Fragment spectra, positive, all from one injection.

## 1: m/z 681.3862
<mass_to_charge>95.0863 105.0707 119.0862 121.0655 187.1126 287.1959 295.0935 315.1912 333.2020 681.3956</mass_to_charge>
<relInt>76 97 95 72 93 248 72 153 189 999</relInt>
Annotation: No formula scored well. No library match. Eluted at 6.5 min.

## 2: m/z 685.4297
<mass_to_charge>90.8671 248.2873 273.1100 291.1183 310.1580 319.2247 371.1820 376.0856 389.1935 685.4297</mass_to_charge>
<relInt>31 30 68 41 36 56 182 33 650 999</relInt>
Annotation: Ranked ion formulas (unconfirmed): C38H62NaO9+ (87% of fragment height). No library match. Eluted at 6.8 min.

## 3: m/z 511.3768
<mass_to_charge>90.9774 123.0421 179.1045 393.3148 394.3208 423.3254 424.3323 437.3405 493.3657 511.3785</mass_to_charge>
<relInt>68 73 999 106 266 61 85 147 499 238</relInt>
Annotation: Ranked ion formulas (unconfirmed): C31H52NaO4+ (83% of fragment height). If right, neutral C31H52O4, [M+Na]+. Under C31H52NaO4+: assigned ions: 493.3657 C31H50NaO3+, 437.3405 C28H46NaO2+, 179.1045 C9H16NaO2+, 123.0421 C5H8NaO2+. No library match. Eluted at 9.1 min.

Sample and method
Sample origin: Stachytarpheta cayennensis
Instrument: Q Exactive
This injection: material: plant; method: C18 reverse phase, positive mode, Q Exactive; latitude and longitude as deposited: 21.64 N, 158.07 W; extract: methanol-water (4:1)
Data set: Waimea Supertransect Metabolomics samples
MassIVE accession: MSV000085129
